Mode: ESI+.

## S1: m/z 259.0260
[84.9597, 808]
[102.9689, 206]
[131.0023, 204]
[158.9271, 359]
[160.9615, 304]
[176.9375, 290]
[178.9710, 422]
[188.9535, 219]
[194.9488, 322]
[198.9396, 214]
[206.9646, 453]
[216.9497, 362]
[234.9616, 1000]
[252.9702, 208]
Likely inorganic or metal-containing ion. Estimated probability 0.80. RT 0.2 min.

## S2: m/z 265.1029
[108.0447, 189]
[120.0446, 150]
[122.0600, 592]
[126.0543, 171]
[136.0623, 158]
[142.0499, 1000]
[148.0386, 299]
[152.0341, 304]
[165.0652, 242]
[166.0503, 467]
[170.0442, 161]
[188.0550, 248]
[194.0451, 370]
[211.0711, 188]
Ion C9H17N2O7+, likely [M+H]+ of C9H16N2O7; structure open. Estimated probability 0.90. RT 0.3 min.
Peak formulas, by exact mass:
108.0447: C6H6NO+ (loss of C3H11NO6)
120.0446: C7H6NO+ (loss of C2H11NO6)
122.0600: C7H8NO+ (loss of C2H9NO6)
126.0543: C6H8NO2+ (loss of C3H9NO5)
136.0623: C7H8N2O+•
142.0499: C6H8NO3+ (loss of C3H9NO4)
148.0386: C8H6NO2+ (loss of CH11NO5)
152.0341: C7H6NO3+ (loss of C2H11NO4)
165.0652: C8H9N2O2+ (loss of CH8O5)
166.0503: C8H8NO3+ (loss of CH9NO4)
170.0442: C7H8NO4+ (loss of C2H9NO3)
188.0550: C7H10NO5+ (loss of C2H7NO2)
194.0451: C9H8NO4+ (loss of H9NO3)
211.0711: C9H11N2O4+ (loss of 3 H2O)

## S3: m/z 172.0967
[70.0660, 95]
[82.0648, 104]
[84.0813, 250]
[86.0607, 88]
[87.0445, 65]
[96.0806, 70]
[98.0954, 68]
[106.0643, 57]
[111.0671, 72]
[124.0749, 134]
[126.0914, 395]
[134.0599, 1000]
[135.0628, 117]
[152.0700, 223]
Ion C8H14NO3+, likely [M+H]+ of C8H13NO3; structure open. RT 0.3 min.

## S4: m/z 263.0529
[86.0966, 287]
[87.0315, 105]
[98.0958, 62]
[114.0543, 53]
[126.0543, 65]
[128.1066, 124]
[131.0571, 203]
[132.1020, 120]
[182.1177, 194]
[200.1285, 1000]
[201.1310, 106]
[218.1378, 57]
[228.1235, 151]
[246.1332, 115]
Low-mass fragments fit 114.0543 C5H8NO2+, 86.0966 C5H12N+. Commonly read as 86.0966 (leucine or isoleucine immonium), though other structures fit. RT 0.4 min.

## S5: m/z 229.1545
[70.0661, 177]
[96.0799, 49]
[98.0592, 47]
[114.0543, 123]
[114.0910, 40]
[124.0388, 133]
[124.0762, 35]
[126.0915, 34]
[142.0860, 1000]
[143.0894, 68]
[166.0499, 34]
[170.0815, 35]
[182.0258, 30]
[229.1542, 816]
Tentatively Tmap, CC(C(=O)N1CCCC1C(=O)[O-])[N+](C)(C)C (C11H21N2O3, [M]+). Estimated probability 0.66. RT 0.4 min.
Peak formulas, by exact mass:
96.0799: C6H10N+ (loss of C5H11NO3)
98.0592: C5H8NO+ (loss of C6H13NO2)
114.0543: C5H8NO2+ (loss of C6H13NO)
124.0388: C6H6NO2+ (loss of C5H15NO)
142.0860: C7H12NO2+ (loss of C4H9NO)
229.1542: C11H21N2O3+ (precursor)
Ranked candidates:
Tmap, CC(C(=O)N1CCCC1C(=O)[O-])[N+](C)(C)C as [M]+ (0.66)
C[N+](C)(C)CCC(=O)N1CCCC1C(=O)O as [M]+ (in silico) (0.03)
none of these (0.31)

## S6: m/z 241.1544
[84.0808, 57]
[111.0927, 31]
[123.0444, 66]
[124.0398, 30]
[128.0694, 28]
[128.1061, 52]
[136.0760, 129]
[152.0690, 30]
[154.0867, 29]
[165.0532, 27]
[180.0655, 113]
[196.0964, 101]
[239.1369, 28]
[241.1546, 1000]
Tentative composition C12H21N2O3+. Estimated probability 0.84. RT 0.4 min.
Peak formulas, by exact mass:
84.0808: C5H10N+ (loss of C7H11NO3)
123.0444: C7H7O2+ (loss of C5H14N2O)
124.0398: C6H6NO2+ (loss of C6H15NO)
128.1061: C7H14NO+ (loss of C5H7NO2)
136.0760: C8H10NO+ (loss of C4H11NO2)
154.0867: C8H12NO2+ (loss of C4H9NO)
196.0964: C10H14NO3+ (loss of C2H7N)
241.1546: C12H21N2O3+ (precursor)
Ranked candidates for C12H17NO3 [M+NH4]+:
Bucetin, CCOc1ccc(NC(=O)CC(C)O)cc1 (0.07)
3-(4-hydroxyphenyl)-2-(propan-2-ylamino)propanoic acid, CC(C)NC(Cc1ccc(O)cc1)C(=O)O (0.03)
none of these (0.90)

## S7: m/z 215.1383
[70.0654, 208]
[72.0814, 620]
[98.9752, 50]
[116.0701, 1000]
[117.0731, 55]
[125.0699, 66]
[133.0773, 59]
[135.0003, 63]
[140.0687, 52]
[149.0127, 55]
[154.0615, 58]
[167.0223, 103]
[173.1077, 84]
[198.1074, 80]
Ion C10H19N2O3+, likely [M+H]+ of C10H18N2O3; structure open. Likely class: Carboxylic acids and derivatives. This scan alone may not settle the call. Estimated probability 0.93. RT 0.4 min.
Peak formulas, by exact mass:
70.0654: C4H8N+ (loss of C6H11NO3)
72.0814: C4H10N+ (loss of C6H9NO3)
116.0701: C5H10NO2+ (loss of C5H9NO)
125.0699: C6H9N2O+ (loss of C4H10O2)

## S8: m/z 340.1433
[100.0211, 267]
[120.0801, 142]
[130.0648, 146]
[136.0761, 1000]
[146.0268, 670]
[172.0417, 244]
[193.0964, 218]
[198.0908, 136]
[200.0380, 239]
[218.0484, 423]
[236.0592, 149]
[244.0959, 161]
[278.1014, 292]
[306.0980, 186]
Low-mass fragments fit 136.0761 C8H10NO+, 130.0648 C9H8N+, 120.0801 C8H10N+. Commonly read as 136.0761 (tyrosine immonium), though other structures fit. RT 0.5 min.

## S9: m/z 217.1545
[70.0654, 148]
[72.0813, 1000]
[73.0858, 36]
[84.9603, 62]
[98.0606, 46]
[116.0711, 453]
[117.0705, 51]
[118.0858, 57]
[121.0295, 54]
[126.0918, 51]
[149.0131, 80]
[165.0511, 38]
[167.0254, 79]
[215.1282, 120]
Tentative composition C10H21N2O3+. This spectrum alone may not be enough to confirm it. Estimated probability 0.77. RT 0.5 min.
Peak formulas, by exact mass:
70.0654: C4H8N+ (loss of C6H13NO3)
72.0813: C4H10N+ (loss of C6H11NO3)
98.0606: C5H8NO+ (loss of C5H13NO2)
116.0711: C5H10NO2+ (loss of C5H11NO)
117.0705: C9H9+ (loss of CH12N2O3)
118.0858: C5H12NO2+ (loss of C5H9NO)
126.0918: C7H12NO+ (loss of C3H9NO2)
Ranked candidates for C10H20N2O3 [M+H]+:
Valylvaline, CC(C)C(N)C(=O)NC(C(=O)O)C(C)C (0.11)
none of these (0.89)

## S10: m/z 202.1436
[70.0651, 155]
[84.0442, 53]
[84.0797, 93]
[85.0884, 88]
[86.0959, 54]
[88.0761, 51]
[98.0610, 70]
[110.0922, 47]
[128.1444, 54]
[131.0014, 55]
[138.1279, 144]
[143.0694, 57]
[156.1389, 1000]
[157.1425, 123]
The ion is C10H20NO3+. This scan alone may not settle the call. Estimated probability 0.96. RT 0.5 min.
Peak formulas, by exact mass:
70.0651: C4H8N+ (loss of C6H12O3)
84.0442: C4H6NO+ (loss of C6H14O2)
84.0797: C5H10N+ (loss of C5H10O3)
86.0959: C5H12N+ (loss of C5H8O3)
88.0761: C4H10NO+ (loss of C6H10O2)
138.1279: C9H16N+ (loss of CH2O2 + H2O)
143.0694: C7H11O3+ (loss of C3H9N)
156.1389: C9H18NO+ (loss of CH2O2)

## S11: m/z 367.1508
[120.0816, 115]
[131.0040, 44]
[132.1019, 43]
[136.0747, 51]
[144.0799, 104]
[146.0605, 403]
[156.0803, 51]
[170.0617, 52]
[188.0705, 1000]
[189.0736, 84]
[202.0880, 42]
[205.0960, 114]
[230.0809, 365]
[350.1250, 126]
[M+H]+ of C17H22N2O7; a weak lead is 1-beta-D-Glucopyranosyl-L-tryptophan, NC(Cc1cn(C2OC(CO)C(O)C(O)C2O)c2ccccc12)C(=O)O or something close to it. Estimated probability 0.61. RT 0.6 min.
Peak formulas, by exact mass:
120.0816: C8H10N+
132.1019: C6H14NO2+
136.0747: C8H10NO+
144.0799: C10H10N+
146.0605: C9H8NO+
156.0803: C11H10N+
188.0705: C11H10NO2+ (loss of C6H13NO5)
205.0960: C11H13N2O2+ (loss of C6H10O5)
230.0809: C13H12NO3+ (loss of C4H11NO4)
Ranked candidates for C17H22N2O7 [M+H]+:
Tryptophan 2-C-mannoside, NC(Cc1c(C2OC(CO)C(O)C(O)C2O)[nH]c2ccccc12)C(=O)O (0.29)
1-beta-D-Glucopyranosyl-L-tryptophan, NC(Cc1cn(C2OC(CO)C(O)C(O)C2O)c2ccccc12)C(=O)O (0.09)
NC(Cc1c[nH]c2ccccc12)C(=O)OC1C(O)OC(CO)C(O)C1O (0.04)
none of these (0.58)

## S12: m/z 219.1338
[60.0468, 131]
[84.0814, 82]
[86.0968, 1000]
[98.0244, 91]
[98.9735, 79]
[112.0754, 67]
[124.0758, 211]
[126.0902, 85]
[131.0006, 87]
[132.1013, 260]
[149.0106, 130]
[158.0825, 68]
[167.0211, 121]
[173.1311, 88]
Ion C9H19N2O4+, likely [M+H]+ of C9H18N2O4; structure open. Likely class: Carboxylic acids and derivatives. This scan alone may not settle the call. Estimated probability 0.93. RT 0.6 min.
Peak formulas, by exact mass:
84.0814: C5H10N+ (loss of C4H9NO4)
86.0968: C5H12N+ (loss of C4H7NO4)
98.0244: C4H4NO2+ (loss of C5H15NO2)
112.0754: C6H10NO+ (loss of C3H9NO3)
124.0758: C7H10NO+ (loss of C2H9NO3)
132.1013: C6H14NO2+ (loss of C3H5NO2)
Ranked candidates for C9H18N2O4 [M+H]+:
Serylleucine, CC(C)CC(NC(=O)C(N)CO)C(=O)O (0.30)
Ser-Ile, CCC(C)C(NC(=O)C(N)CO)C(=O)O (0.05)
none of these (0.65)

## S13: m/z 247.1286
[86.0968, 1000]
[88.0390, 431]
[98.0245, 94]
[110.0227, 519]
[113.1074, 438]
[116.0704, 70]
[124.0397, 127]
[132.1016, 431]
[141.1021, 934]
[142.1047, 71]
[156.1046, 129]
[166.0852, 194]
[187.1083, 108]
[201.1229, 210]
[M+H]+ of C10H18N2O5; a weak lead is aspartylleucine, CC(C)CC(NC(=O)C(N)CC(=O)O)C(=O)O or something close to it. Likely class: Carboxylic acids and derivatives. Estimated probability 0.64. RT 0.7 min.
Peak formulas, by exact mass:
86.0968: C5H12N+ (loss of C5H7NO5)
88.0390: C3H6NO2+ (loss of C7H13NO3)
98.0245: C4H4NO2+ (loss of C6H15NO3)
110.0227: C5H4NO2+ (loss of C5H15NO3)
113.1074: C6H13N2+ (loss of C4H6O5)
116.0704: C5H10NO2+ (loss of C5H9NO3)
124.0397: C6H6NO2+ (loss of C4H13NO3)
132.1016: C6H14NO2+ (loss of C4H5NO3)
141.1021: C7H13N2O+ (loss of C3H6O4)
166.0852: C9H12NO2+ (loss of CH7NO3)
187.1083: C8H15N2O3+ (loss of C2H4O2)
201.1229: C9H17N2O3+ (loss of CH2O2)
Ranked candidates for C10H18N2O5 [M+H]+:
aspartylleucine, CC(C)CC(NC(=O)C(N)CC(=O)O)C(=O)O (0.64)
Asp-Ile, CCC(C)C(NC(=O)C(N)CC(=O)O)C(=O)O (0.08)
none of these (0.28)

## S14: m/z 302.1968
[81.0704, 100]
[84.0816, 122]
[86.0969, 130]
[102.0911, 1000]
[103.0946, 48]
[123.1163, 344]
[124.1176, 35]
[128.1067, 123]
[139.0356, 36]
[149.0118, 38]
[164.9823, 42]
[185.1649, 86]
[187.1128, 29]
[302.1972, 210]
Tentatively CC1(C)CC(OC(=O)CCC(=O)O)CC(C)(C)N1CCO (C15H27NO5, [M+H]+). Estimated probability 0.64. RT 0.8 min.
Peak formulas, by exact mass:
81.0704: C6H9+
84.0816: C5H10N+
86.0969: C5H12N+
102.0911: C5H12NO+
123.1163: C9H15+ (loss of C6H13NO5)
128.1067: C7H14NO+ (loss of C8H14O4)
302.1972: C15H28NO5+ (precursor)
Ranked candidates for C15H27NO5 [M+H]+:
CC1(C)CC(OC(=O)CCC(=O)O)CC(C)(C)N1CCO (0.64)
CC1(C)CC(O)CC(C)(C)N1CCOC(=O)CCC(=O)O (0.05)
CCON1C(C)(C)CC(OC(=O)CCC(=O)O)CC1(C)C (0.04)
CC(O)N1C(C)(C)CC(OC(=O)CCC(=O)O)CC1(C)C (0.03)
none of these (0.24)

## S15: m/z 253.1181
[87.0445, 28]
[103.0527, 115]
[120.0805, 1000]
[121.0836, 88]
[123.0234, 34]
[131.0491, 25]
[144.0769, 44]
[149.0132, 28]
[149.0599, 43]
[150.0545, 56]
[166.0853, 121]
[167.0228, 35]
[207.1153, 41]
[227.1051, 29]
[M+H]+ of C12H16N2O4; a weak lead is Ser-phe, NC(CO)C(=O)NC(Cc1ccccc1)C(=O)O or something close to it. Estimated probability 0.67. RT 0.8 min.
Peak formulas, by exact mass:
120.0805: C8H10N+ (loss of C4H7NO4)
149.0599: C9H9O2+ (loss of C3H8N2O2)
150.0545: C8H8NO2+ (loss of C4H9NO2)
166.0853: C9H12NO2+ (loss of C3H5NO2)
Ranked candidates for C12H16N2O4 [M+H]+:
Ser-phe, NC(CO)C(=O)NC(Cc1ccccc1)C(=O)O (0.67)
none of these (0.33)

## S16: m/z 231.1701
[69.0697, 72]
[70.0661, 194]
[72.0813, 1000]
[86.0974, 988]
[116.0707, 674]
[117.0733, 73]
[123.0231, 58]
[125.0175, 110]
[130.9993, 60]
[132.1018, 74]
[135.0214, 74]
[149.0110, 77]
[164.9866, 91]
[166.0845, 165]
[M+H]+ of C11H22N2O3; a weak lead is H-Ile-Val-OH, CCC(C)C(N)C(=O)NC(C(=O)O)C(C)C or something close to it. This scan alone may not settle the call. Estimated probability 0.55. RT 0.9 min.
Peak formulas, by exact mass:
69.0697: C5H9+ (loss of C6H14N2O3)
72.0813: C4H10N+ (loss of C7H13NO3)
116.0707: C5H10NO2+ (loss of C6H13NO)
132.1018: C6H14NO2+ (loss of C5H9NO)
Ranked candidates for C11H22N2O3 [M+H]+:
H-Ile-Val-OH, CCC(C)C(N)C(=O)NC(C(=O)O)C(C)C (0.10)
Leucylvaline, CC(C)CC(N)C(=O)NC(C(=O)O)C(C)C (0.08)
none of these (0.82)

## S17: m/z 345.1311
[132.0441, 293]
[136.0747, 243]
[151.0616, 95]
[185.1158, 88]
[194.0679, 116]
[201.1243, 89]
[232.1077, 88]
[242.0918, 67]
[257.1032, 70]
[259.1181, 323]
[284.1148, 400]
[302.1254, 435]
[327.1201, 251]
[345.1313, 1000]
Losses from the precursor: H2O to 327.1201, HNCO to 302.1254. RT 0.9 min.

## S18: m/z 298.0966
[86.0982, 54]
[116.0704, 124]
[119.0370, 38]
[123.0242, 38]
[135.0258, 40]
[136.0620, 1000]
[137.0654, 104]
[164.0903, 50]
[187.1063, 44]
Likely 5'-methylthioadenosine, CSCC1OC(n2cnc3c(N)ncnc32)C(O)C1O (C11H15N5O3S, [M+H]+). Estimated probability 0.72. RT 1.1 min.
Peak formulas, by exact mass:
116.0704: C5H10NO2+ (loss of C6H6N4OS)
136.0620: C5H6N5+ protonated adenine
Ranked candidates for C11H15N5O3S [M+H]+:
5'-methylthioadenosine, CSCC1OC(n2cnc3c(N)ncnc32)C(O)C1O (0.72)
none of these (0.28)

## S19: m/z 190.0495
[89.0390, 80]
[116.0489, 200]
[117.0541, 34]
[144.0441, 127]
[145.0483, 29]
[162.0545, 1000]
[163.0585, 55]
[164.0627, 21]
Likely Kynurenic acid, O=C(O)c1cc(=O)c2ccccc2[nH]1 (C10H7NO3, [M+H]+). Estimated probability 0.79. RT 1.4 min.
Peak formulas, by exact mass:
89.0390: C7H5+ (loss of C3H3NO3)
116.0489: C8H6N+ (loss of C2H2O3)
144.0441: C9H6NO+ (loss of CH2O2)
162.0545: C9H8NO2+ (loss of CO)
Ranked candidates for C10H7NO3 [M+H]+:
Kynurenic acid, O=C(O)c1cc(=O)c2ccccc2[nH]1 (0.79)
8-hydroxy-2-quinolinecarboxylic acid, O=C(O)c1ccc2cccc(O)c2n1 (0.05)
none of these (0.16)

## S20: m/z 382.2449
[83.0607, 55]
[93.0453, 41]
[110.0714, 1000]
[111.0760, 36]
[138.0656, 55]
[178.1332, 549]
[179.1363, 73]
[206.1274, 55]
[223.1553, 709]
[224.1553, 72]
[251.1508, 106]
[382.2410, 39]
[M+H]+ of C18H31N5O4; a weak lead is CCC(C)C(NC(=O)C(NC(=O)C(N)Cc1cnc[nH]1)C(C)CC)C(=O)O or something close to it. Estimated probability 0.52. RT 1.4 min.
Peak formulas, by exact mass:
83.0607: C4H7N2+
93.0453: C5H5N2+
110.0714: C5H8N3+
138.0656: C6H8N3O+
178.1332: C10H16N3+
223.1553: C11H19N4O+ (loss of C7H13NO3)
251.1508: C12H19N4O2+ (loss of C6H13NO2)
382.2410: C18H32N5O4+ (precursor)
Ranked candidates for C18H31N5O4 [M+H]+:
CC(C)CC(NC(=O)C(CC(C)C)NC(=O)C(N)Cc1cnc[nH]1)C(=O)O (0.16)
CCC(C)C(NC(=O)C(CC(C)C)NC(=O)C(N)Cc1cnc[nH]1)C(=O)O (0.08)
CCC(C)C(NC(=O)C(NC(=O)C(N)Cc1cnc[nH]1)C(C)CC)C(=O)O (0.08)
CCC(C)C(NC(=O)C(N)Cc1cnc[nH]1)C(=O)NC(CC(C)C)C(=O)O (0.06)
none of these (0.62)

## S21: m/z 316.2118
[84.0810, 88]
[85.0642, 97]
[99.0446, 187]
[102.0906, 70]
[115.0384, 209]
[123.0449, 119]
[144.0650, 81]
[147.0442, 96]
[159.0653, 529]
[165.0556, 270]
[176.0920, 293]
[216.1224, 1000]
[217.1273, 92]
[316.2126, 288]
Tentatively COC(=O)CCC(=O)OCCN1C(C)(C)CC(O)CC1(C)C (C16H29NO5, [M+H]+). Estimated probability 0.62. RT 1.5 min.
Peak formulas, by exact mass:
84.0810: C5H10N+
85.0642: C5H9O+
99.0446: C5H7O2+
102.0906: C5H12NO+
115.0384: C5H7O3+
144.0650: C6H10NO3+ (loss of C10H20O2)
147.0442: C9H7O2+ (loss of C7H23NO3)
159.0653: C7H11O4+ (loss of C9H19NO)
176.0920: C7H14NO4+ (loss of C9H16O)
216.1224: C10H18NO4+ (loss of C6H12O)
316.2126: C16H30NO5+ (precursor)
Ranked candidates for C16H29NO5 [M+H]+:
COC(=O)CCC(=O)OCCN1C(C)(C)CC(O)CC1(C)C (0.62)
C=C(CC(=O)OC)OOCCN1C(C)(C)CC(O)CC1(C)C (0.06)
COC(=O)CCC(=O)OCCN1C(C)(C)CCC(O)C1(C)C (0.03)
none of these (0.29)

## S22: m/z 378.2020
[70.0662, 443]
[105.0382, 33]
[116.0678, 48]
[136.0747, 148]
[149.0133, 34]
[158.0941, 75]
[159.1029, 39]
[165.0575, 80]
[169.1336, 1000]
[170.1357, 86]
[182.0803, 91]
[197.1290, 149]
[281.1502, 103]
[M+H]+ of C19H27N3O5; a weak lead is Pro-Val-Tyr, CC(C)C(NC(=O)C1CCCN1)C(=O)NC(Cc1ccc(O)cc1)C(=O)O or something close to it. Estimated probability 0.68. RT 1.6 min.
Peak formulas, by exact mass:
136.0747: C8H10NO+
169.1336: C9H17N2O+
182.0803: C9H12NO3+ (loss of C10H16N2O2)
197.1290: C10H17N2O2+ (loss of C9H11NO3)
281.1502: C14H21N2O4+ (loss of C5H7NO)
Ranked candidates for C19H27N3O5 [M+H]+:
Pro-Val-Tyr, CC(C)C(NC(=O)C1CCCN1)C(=O)NC(Cc1ccc(O)cc1)C(=O)O (0.68)
none of these (0.32)

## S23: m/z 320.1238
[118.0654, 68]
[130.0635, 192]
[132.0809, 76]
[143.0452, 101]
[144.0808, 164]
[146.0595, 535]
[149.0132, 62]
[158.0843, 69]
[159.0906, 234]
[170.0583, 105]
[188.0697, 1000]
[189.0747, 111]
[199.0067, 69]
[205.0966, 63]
[M+H]+ of C15H17N3O5; a weak lead is aspartyltryptophan, NC(CC(=O)O)C(=O)NC(Cc1c[nH]c2ccccc12)C(=O)O or something close to it. Likely class: Carboxylic acids and derivatives. Estimated probability 0.61. RT 1.8 min.
Peak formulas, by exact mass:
118.0654: C8H8N+
132.0809: C9H10N+ (loss of C6H8N2O5)
143.0452: C5H7N2O3+ (loss of C10H11NO2)
144.0808: C10H10N+ (loss of C5H8N2O5)
146.0595: C9H8NO+ (loss of C6H10N2O4)
159.0906: C10H11N2+ (loss of C5H7NO5)
188.0697: C11H10NO2+ (loss of C4H8N2O3)
205.0966: C11H13N2O2+ (loss of C4H5NO3)
Ranked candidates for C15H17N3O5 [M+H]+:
aspartyltryptophan, NC(CC(=O)O)C(=O)NC(Cc1c[nH]c2ccccc12)C(=O)O (0.61)
NC(CC(=O)NC(Cc1c[nH]c2ccccc12)C(=O)O)C(=O)O (0.04)
none of these (0.35)

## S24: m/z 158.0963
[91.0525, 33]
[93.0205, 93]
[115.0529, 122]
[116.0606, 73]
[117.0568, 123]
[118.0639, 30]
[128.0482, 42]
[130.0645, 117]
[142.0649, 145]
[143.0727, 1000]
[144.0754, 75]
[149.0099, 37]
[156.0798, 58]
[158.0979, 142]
Ion C11H12N+, likely [M+H]+ of C11H11N; structure open. This scan alone may not settle the call. Estimated probability 0.80. RT 1.9 min.
Peak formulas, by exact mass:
117.0568: C8H7N+•
130.0645: C9H8N+ (loss of C2H4)
142.0649: C10H8N+ (loss of CH4)
143.0727: C10H9N+•
158.0979: C11H12N+ (precursor)
Ranked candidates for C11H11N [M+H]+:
4-ethylquinoline, CCc1ccnc2ccccc12 (0.11)
none of these (0.89)

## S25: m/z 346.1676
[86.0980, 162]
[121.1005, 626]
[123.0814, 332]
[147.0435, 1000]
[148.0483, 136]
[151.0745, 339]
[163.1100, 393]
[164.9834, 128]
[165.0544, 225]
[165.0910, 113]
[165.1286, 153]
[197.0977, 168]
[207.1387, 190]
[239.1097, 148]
Low-mass fragments fit 165.0910 C10H13O2+, 121.1005 C9H13+. RT 1.9 min.

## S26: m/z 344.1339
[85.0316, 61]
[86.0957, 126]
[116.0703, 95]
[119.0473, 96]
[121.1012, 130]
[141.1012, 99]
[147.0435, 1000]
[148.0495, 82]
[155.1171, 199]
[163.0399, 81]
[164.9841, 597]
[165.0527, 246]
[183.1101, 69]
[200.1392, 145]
[M+NH4]+ of C15H18O8; a weak lead is Coumaroyl Hexoside, O=C(C=Cc1ccc(O)cc1)OC1OC(CO)C(O)C(O)C1O or something close to it. This scan alone may not settle the call. Estimated probability 0.53. RT 2.0 min.
Peak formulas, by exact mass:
121.1012: C9H13+
147.0435: C9H7O2+ (loss of C6H15NO6)
Ranked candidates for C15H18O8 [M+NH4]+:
Coumaroyl Hexoside, O=C(C=Cc1ccc(O)cc1)OC1OC(CO)C(O)C(O)C1O (0.53)
O=C(C=Cc1ccccc1O)OC1OC(CO)C(O)C(O)C1O (0.04)
O=C(C=Cc1ccc(O)cc1)OCC1OC(O)C(O)C(O)C1O (0.04)
O=C(O)C=Cc1ccc(OC2OC(CO)C(O)C(O)C2O)cc1 (0.04)
none of these (0.35)

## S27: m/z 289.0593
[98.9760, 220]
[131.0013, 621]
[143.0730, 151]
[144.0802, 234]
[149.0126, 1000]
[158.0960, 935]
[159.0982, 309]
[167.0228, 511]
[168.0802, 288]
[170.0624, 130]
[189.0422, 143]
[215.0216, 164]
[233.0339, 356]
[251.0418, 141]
Unassigned. RT 2.0 min.

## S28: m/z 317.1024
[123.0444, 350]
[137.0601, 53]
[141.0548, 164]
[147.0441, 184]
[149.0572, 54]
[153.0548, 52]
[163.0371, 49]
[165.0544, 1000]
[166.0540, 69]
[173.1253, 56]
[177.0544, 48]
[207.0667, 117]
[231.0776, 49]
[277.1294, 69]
Ion C17H17O6+, likely [M+H]+ of C17H16O6; structure open. Estimated probability 0.84. RT 2.0 min.
Peak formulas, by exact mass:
123.0444: C7H7O2+ (loss of C10H10O4)
137.0601: C8H9O2+ (loss of C9H8O4)
141.0548: C7H9O3+ (loss of C10H8O3)
147.0441: C9H7O2+ (loss of C8H10O4)
153.0548: C8H9O3+ (loss of C9H8O3)
165.0544: C9H9O3+ (loss of C8H8O3)
177.0544: C10H9O3+ (loss of C7H8O3)

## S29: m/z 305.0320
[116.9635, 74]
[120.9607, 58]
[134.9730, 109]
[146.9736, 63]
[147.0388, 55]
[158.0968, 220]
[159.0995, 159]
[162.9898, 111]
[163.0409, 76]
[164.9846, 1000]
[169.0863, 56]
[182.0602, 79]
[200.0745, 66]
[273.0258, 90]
Likely inorganic or metal-containing ion. This scan alone may not settle the call. Estimated probability 0.78. RT 2.1 min.

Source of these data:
Source given for the study: food metagenome
MS platform: maXis
Material: food and beverage
Method: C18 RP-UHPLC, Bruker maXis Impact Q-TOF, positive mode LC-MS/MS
Extract: ethanol
Study: Global Foodomics dataset 3500
